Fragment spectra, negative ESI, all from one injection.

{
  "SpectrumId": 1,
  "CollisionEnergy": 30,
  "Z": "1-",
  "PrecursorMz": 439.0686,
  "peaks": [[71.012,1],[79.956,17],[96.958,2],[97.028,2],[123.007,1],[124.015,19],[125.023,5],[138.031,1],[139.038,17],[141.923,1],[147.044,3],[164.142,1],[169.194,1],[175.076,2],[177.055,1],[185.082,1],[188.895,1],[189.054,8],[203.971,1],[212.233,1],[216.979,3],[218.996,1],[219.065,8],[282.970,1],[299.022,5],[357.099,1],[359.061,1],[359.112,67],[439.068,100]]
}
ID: Likely formula C18H18O8S ([M+HCOO]-, ion C19H19O10S-). Another ion of the same compound would help confirm this. (p = 0.91). RT = 88 s.
Fragment ions: m/z 124.015 C6H4O3-• | m/z 125.023 C6H5O3- | m/z 139.038 C7H7O3- | m/z 147.044 C9H7O2- | m/z 189.054 C11H9O3- | m/z 216.979 C7H5O6S- | m/z 219.065 C12H11O4- | m/z 299.022 C12H11O7S- | m/z 439.068 precursor

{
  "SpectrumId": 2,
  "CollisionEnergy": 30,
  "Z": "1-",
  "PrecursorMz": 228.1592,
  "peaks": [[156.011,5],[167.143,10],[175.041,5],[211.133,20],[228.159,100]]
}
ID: Ion formula probably C12H22NO3-. RT = 89 s

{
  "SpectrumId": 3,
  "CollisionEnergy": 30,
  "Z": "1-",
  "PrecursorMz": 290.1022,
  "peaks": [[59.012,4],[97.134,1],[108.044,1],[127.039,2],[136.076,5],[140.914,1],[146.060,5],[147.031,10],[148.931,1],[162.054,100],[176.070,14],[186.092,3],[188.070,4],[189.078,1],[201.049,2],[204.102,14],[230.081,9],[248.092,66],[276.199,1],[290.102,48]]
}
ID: Likely formula C15H17NO5 ([M-H]-, ion C15H16NO5-). (p = 0.90). RT = 89 s.
Fragment ions: m/z 136.076 C8H10NO- | m/z 146.060 C9H8NO- | m/z 162.054 C9H8NO2- | m/z 176.070 C10H10NO2- | m/z 188.070 C11H10NO2- | m/z 204.102 C12H14NO2- (loss of C3H2O3) | m/z 230.081 C13H12NO3- (loss of C2H4O2) | m/z 290.102 precursor

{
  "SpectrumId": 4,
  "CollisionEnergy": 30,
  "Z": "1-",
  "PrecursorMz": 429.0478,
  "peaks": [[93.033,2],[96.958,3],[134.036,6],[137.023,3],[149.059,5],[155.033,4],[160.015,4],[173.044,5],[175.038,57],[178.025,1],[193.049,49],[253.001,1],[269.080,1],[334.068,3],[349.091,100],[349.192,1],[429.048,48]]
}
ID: Likely formula C17H18O11S ([M-H]-, ion C17H17O11S-). Likely class: Cinnamic acids and derivatives. (p = 0.98). RT = 89 s.
Possible structures for C17H18O11S [M-H]- (probability): COc1cc(C=CC(=O)OC2CC3(O)CC(OC3=O)C2O)ccc1OS(=O)(=O)O (in silico): 13% | COc1cc(C=CC(=O)OC2C(O)CC3(O)CC2OC3=O)ccc1OS(=O)(=O)O (in silico): 4% | COc1cc(C=CC(=O)OC2CC(C(=O)O)=CC(O)C2OS(=O)(=O)O)ccc1O (in silico): 3% | something else: 80%
Fragment ions: m/z 149.059 C9H9O2- | m/z 155.033 C7H7O4- | m/z 173.044 C7H9O5- | m/z 175.038 C10H7O3- | m/z 193.049 C10H9O4- | m/z 429.048 precursor

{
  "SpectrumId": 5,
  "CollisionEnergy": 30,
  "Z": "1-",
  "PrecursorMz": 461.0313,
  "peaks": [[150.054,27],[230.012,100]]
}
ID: Composition C16H17N2O10S2-; not identified further. (p = 0.99). RT = 90 s.
Fragment ions: m/z 150.054 C8H8NO2- | m/z 230.012 C8H8NO5S-

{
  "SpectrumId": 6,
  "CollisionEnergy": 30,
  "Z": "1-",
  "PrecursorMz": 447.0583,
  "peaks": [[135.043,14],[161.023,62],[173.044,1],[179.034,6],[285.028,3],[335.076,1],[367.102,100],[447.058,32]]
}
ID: Likely formula C17H20O12S ([M-H]-, ion C17H19O12S-). RT = 90 s

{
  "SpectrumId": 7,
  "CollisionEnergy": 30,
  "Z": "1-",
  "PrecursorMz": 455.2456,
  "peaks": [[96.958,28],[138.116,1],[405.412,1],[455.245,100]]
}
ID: Tentatively SLCA - Sulfolithocholic acid, CC(CCC(=O)O)C1CCC2C3CCC4CC(OS(=O)(=O)O)CCC4(C)C3CCC12C or a related isomer (C24H40O6S, [M-H]-). (p = 0.64). RT = 90 s.
Possible structures for C24H40O6S [M-H]- (probability): SLCA - Sulfolithocholic acid, CC(CCC(=O)O)C1CCC2C3CCC4CC(OS(=O)(=O)O)CCC4(C)C3CCC12C: 43% | something else: 57%
Fragment ions: m/z 96.958 HO4S- | m/z 455.245 precursor

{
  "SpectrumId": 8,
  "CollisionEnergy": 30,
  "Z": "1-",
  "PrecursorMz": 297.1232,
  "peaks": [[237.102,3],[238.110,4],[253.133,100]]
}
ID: Likely formula C17H18N2O3 ([M-H]-, ion C17H17N2O3-). (p = 0.88). RT = 92 s.
Possible structures for C17H18N2O3 [M-H]- (probability): 2-[(3-tert-butyl-4-hydroxyphenyl)diazenyl]benzoic acid, CC(C)(C)c1cc(N=Nc2ccccc2C(=O)O)ccc1O: 12% | something else: 88%
Fragment ions: m/z 253.133 C16H17N2O- (loss of CO2)

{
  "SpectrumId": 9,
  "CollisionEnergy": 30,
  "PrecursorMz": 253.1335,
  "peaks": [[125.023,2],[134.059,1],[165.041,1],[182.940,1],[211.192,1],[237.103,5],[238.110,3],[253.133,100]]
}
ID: Ion formula probably C16H17N2O-. This scan alone may not settle the call. RT = 92 s

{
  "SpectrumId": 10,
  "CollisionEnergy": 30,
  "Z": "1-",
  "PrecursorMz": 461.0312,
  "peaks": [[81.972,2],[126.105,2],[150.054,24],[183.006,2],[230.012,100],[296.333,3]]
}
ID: Ion formula probably C16H17N2O10S2-. Another ion of the same compound would help confirm this. (p = 0.80). RT = 103 s.
Fragment ions: m/z 150.054 C8H8NO2- | m/z 230.012 C8H8NO5S-

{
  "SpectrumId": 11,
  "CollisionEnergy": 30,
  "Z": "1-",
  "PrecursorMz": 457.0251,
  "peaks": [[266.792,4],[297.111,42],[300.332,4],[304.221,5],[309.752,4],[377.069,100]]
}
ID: Composition C18H17O10S2-; not identified further. Another ion of the same compound would help confirm this. RT = 108 s

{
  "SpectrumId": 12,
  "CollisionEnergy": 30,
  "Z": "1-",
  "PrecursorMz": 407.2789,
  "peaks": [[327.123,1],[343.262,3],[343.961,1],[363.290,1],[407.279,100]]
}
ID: [M-H]- of C24H40O5; probably cholic acid, CC(CCC(=O)O)C1CCC2C3C(O)CC4CC(O)CCC4(C)C3CC(O)C12C or a near isomer. (p = 0.81). RT = 132 s.
Possible structures for C24H40O5 [M-H]- (probability): cholic acid, CC(CCC(=O)O)C1CCC2C3C(O)CC4CC(O)CCC4(C)C3CC(O)C12C: 39% | 1,3,12-Trihydroxycholan-24-oic acid, CC(CCC(=O)O)C1CCC2C3CCC4CC(O)CC(O)C4(C)C3CC(O)C12C: 10% | CC(CCC(=O)O)C1CCC2C3CCC(CC(=O)O)C(C)(CCO)C3CCC12C: 5% | 3alpha,11beta,12beta-Trihydroxy-5beta-cholan-24-oic Acid, CC(CCC(=O)O)C1CCC2C3CCC4CC(O)CCC4(C)C3C(O)C(O)C12C: 4% | 1beta,3alpha,7alpha-Trihydroxy-5beta-cholan-24-oic Acid, CC(CCC(=O)O)C1CCC2C3C(O)CC4CC(O)CC(O)C4(C)C3CCC12C: 3% | something else: 39%
Fragment ions: m/z 343.262 C23H35O2- (loss of CH2O2 + H2O) | m/z 407.279 precursor

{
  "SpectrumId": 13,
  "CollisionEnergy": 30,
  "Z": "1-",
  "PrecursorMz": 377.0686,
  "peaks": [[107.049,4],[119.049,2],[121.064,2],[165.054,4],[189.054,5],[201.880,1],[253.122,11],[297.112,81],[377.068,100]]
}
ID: Likely formula C18H18O7S ([M-H]-, ion C18H17O7S-). RT = 143 s

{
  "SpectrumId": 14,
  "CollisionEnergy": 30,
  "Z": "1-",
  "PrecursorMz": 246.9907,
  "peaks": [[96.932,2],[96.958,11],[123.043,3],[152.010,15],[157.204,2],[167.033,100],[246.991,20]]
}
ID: [M-H]- of C8H8O7S; probably vanillic acid sulfateacid lactone, COc1cc(C(=O)O)ccc1OS(=O)(=O)O or a near isomer. Likely class: Benzene and substituted derivatives. (p = 0.78). RT = 163 s.
Possible structures for C8H8O7S [M-H]- (probability): vanillic acid sulfateacid lactone, COc1cc(C(=O)O)ccc1OS(=O)(=O)O: 45% | 4-methoxy-3-(sulfooxy)benzoic acid, COc1ccc(C(=O)O)cc1OS(=O)(=O)O: 10% | something else: 45%
Fragment ions: m/z 96.958 HO4S- | m/z 152.010 C7H4O4-• | m/z 167.033 C8H7O4- (loss of SO3) | m/z 246.991 precursor

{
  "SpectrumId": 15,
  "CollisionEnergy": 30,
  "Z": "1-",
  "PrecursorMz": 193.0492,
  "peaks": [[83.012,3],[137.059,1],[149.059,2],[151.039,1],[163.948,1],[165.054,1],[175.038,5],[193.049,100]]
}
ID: Likely formula C10H10O4 ([M-H]-, ion C10H9O4-). (p = 0.80). RT = 165 s.
Fragment ions: m/z 83.012 C4H3O2- | m/z 137.059 C8H9O2- (loss of C2O2) | m/z 149.059 C9H9O2- (loss of CO2) | m/z 151.039 C8H7O3- (loss of C2H2O) | m/z 165.054 C9H9O3- (loss of CO) | m/z 175.038 C10H7O3- (loss of H2O) | m/z 193.049 precursor

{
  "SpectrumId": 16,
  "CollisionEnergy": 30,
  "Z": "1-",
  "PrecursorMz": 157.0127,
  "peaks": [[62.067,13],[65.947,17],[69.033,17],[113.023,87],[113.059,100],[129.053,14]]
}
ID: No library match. Formula: undetermined. Mass differences fit CO2 to 113.023. Fragments with one fitting formula: 113.023 C5H5O3-. RT = 176 s

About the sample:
Species: Homo sapiens
Mass spectrometer: Thermo Q Exactive Plus Orbitrap
Method: HILIC, negative mode
Time: time point 12
Material: jejunum lumen supernatant
Run details: factor: Time point 12
Study: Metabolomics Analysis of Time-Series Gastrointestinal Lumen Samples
